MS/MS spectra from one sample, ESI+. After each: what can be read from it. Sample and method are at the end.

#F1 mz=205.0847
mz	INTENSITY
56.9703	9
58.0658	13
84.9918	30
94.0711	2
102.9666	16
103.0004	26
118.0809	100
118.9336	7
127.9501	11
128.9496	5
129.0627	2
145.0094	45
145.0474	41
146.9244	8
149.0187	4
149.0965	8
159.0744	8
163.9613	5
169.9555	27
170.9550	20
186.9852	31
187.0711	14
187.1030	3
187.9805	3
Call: Tentative composition C12H13O3+. This spectrum alone may not be enough to confirm it. Some main peaks are unassigned, so the spectrum may be mixed. Elutes at 0.1 min.

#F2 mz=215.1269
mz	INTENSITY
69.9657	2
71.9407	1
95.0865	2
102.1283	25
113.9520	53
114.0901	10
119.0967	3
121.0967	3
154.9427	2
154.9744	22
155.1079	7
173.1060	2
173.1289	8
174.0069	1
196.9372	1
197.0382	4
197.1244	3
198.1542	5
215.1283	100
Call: By mass alone: 121.0967 C4H13N2O2+. Elutes at 0.4 min.

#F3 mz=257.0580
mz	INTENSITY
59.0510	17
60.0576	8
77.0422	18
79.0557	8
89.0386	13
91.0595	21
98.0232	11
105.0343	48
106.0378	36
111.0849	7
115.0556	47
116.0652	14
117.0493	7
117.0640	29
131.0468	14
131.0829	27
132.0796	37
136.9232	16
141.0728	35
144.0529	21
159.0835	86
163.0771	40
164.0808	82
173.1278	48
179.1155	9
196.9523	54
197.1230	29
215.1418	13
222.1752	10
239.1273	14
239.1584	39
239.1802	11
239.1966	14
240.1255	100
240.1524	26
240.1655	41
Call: By mass alone: 115.0556 C9H7+, 98.0232 C4H4NO2+, 89.0386 C7H5+. Elutes at 0.4 min.

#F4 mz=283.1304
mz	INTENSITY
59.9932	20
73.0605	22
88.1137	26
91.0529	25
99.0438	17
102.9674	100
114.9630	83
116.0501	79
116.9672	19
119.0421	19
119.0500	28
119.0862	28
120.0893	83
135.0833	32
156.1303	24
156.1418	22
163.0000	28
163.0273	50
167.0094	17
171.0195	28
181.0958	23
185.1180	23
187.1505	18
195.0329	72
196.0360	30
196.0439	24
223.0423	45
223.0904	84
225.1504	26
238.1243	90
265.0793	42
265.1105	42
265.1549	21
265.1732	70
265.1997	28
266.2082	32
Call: By mass alone: 119.0862 C9H11+, 116.0501 C8H6N+. Elutes at 0.4 min.

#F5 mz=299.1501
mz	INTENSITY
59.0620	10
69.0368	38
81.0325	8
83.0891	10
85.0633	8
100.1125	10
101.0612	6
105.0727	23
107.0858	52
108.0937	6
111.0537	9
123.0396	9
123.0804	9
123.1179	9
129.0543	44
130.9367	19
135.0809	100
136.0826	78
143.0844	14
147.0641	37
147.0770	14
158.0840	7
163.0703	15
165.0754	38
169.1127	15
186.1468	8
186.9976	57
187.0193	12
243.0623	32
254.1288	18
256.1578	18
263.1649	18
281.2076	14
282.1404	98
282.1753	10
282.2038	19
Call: Precursor loses CH3NO to 254.1288. By mass alone: 123.1179 C9H15+, 107.0858 C8H11+, 100.1125 C6H14N+. Elutes at 0.5 min.

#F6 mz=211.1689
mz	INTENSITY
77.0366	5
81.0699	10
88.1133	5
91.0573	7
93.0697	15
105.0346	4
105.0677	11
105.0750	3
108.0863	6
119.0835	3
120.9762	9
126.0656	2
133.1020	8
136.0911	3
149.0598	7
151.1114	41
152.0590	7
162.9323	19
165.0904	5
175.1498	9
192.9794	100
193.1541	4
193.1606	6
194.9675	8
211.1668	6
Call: Peaks explained: 151.1114 C10H15O+, 133.1020 C10H13+, 93.0697 C7H9+, 81.0699 C6H9+. Composition C13H23O2+; not identified further. Elutes at 0.5 min.

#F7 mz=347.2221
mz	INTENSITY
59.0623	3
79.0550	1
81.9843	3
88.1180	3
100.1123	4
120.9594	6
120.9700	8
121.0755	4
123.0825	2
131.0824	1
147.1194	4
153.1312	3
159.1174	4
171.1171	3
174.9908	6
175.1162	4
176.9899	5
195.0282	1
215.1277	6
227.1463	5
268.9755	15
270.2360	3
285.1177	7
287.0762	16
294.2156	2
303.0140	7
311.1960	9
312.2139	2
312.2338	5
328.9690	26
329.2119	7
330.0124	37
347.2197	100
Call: Peaks explained: 329.2119 C21H29O3+, 215.1277 C11H19O4+, 171.1171 C13H15+, 159.1174 C12H15+. Tentative composition C21H31O4+. Elutes at 0.5 min.

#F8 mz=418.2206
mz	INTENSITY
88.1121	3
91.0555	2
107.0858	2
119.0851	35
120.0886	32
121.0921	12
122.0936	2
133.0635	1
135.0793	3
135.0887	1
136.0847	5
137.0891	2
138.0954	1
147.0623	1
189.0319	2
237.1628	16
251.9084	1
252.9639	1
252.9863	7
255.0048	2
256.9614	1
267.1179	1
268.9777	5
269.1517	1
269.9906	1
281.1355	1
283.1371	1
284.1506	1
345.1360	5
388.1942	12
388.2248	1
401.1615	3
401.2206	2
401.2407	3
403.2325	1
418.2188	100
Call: By mass alone: 119.0851 C9H11+, 107.0858 C8H11+, 88.1121 C5H14N+. Elutes at 0.7 min.

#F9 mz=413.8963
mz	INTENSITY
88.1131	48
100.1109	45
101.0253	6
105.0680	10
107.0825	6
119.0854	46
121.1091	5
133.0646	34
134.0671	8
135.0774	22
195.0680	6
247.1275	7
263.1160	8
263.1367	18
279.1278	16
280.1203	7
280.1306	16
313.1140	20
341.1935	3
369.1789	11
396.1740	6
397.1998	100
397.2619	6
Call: By mass alone: 119.0854 C9H11+, 88.1131 C5H14N+. Elutes at 0.8 min.

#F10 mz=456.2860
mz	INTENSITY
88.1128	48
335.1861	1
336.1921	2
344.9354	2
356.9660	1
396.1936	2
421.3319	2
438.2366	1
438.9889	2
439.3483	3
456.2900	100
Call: Candidate ion formulas, none certain: C24H43NO5P+, score 0.11. By mass alone: 88.1128 C5H14N+. Elutes at 0.8 min.

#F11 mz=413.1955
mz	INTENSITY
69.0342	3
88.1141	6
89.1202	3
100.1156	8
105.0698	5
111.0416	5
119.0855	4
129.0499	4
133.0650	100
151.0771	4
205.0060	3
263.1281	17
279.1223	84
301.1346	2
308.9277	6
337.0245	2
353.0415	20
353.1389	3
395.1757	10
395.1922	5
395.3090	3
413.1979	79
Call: Peaks explained: 279.1223 C15H19O5+, 263.1281 C15H19O4+, 133.0650 C9H9O+. C24H29O6+; most likely C24H28O6 as [M+H]+. No structure assigned. Elutes at 0.8 min.

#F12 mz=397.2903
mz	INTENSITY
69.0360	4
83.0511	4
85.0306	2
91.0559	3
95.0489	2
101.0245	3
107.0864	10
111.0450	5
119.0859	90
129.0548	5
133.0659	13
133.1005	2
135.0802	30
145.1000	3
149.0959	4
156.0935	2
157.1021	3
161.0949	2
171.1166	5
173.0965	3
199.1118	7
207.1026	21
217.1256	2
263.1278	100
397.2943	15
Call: By mass alone: 119.0859 C9H11+, 107.0864 C8H11+. Elutes at 1.0 min.

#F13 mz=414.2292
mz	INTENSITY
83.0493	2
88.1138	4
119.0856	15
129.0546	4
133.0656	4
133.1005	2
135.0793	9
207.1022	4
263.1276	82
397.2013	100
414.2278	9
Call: Fragment formulas: 397.2013 C24H29O5+, 263.1276 C15H19O4+, 119.0856 C9H11+. C24H32NO5+; most likely C24H28O5 as [M+NH4]+. No structure assigned. Elutes at 1.1 min.

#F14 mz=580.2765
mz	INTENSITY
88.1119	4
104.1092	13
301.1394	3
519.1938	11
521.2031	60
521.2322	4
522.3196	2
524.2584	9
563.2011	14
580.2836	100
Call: Precursor loses C3H9N to 521.2031. By mass alone: 88.1119 C5H14N+. Elutes at 1.1 min.

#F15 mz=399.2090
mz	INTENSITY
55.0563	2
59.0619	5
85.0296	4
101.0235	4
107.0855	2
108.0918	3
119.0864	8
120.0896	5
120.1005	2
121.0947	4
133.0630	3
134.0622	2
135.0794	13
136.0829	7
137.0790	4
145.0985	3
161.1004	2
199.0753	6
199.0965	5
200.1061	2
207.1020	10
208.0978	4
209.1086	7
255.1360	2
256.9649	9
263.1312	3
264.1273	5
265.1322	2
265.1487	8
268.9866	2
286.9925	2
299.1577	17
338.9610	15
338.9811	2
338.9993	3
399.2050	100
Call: By mass alone: 119.0864 C9H11+, 107.0855 C8H11+, 101.0235 C4H5O3+, 85.0296 C4H5O2+. Elutes at 1.2 min.

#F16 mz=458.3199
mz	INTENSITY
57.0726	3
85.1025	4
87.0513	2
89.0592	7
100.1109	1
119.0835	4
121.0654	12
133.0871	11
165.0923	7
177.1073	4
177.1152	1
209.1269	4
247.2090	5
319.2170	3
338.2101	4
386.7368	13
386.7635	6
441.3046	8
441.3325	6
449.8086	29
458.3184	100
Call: By mass alone: 165.0923 C10H13O2+, 133.0871 C6H13O3+, 121.0654 C8H9O+, 89.0592 C4H9O2+. Elutes at 1.2 min.

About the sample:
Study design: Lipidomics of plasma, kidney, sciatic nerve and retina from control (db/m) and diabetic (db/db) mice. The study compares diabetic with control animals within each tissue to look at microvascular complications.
Sample: run type: pooled QC
Study: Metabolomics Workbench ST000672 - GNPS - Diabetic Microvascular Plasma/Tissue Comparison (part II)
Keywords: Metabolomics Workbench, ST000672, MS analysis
